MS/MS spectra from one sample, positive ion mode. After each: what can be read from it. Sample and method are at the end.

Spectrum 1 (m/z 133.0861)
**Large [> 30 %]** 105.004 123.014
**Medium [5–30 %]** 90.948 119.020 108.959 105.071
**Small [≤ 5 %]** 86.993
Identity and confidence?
Best ion formula, uncertain: C6H13O3+. Some main peaks are unassigned, so the spectrum may be mixed. tR 5.2 min.

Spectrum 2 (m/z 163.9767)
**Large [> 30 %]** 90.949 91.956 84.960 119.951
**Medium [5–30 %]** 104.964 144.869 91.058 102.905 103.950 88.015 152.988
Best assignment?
Reads as inorganic or metal-containing ion. tR 5.3 min.

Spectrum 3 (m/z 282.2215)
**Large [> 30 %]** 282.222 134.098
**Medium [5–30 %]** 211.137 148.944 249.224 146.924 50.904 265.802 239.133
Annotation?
Likely formula C20H27N ([M+H]+, ion C20H28N+). This scan alone may not settle the call. tR 5.3 min.

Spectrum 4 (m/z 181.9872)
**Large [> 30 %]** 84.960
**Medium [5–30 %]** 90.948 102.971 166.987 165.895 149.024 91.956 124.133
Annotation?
Reads as inorganic or metal-containing ion. This scan alone may not settle the call. tR 5.7 min.

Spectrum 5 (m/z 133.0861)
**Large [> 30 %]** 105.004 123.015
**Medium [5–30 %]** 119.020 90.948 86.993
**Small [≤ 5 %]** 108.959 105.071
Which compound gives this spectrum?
Best ion formula, uncertain: C6H13O3+. Some main peaks are unassigned, so the spectrum may be mixed. tR 5.7 min.

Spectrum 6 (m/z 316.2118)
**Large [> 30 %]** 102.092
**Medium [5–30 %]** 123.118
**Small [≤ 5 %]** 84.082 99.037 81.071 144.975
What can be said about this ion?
Likely formula C16H29NO5 ([M+H]+, ion C16H30NO5+). Likely class: Fatty Acyls. tR 5.8 min.
Structure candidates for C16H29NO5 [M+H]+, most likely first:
COC(=O)CCC(=O)OCCN1C(C)(C)CC(O)CC1(C)C (11%)
CC1(C)CC(OC(=O)CCCC(=O)O)CC(C)(C)N1CCO (in silico) (3%)
COC(=O)CCC(=O)OC1CC(C)(C)N(CCO)C(C)(C)C1 (in silico) (3%)
not listed (83%)

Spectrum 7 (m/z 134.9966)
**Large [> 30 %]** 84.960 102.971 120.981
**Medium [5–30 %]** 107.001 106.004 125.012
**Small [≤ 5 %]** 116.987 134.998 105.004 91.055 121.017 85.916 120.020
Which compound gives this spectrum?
Reads as inorganic or metal-containing ion. tR 5.8 min.

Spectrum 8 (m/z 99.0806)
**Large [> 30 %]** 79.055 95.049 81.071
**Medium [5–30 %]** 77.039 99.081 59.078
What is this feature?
Losses from the precursor: H2O to 81.071. Likely formula C6H10O ([M+H]+, ion C6H11O+). tR 5.9 min.

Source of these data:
MS platform: Thermo Fusion
Material: metabolite standards
Run type: standard
Project: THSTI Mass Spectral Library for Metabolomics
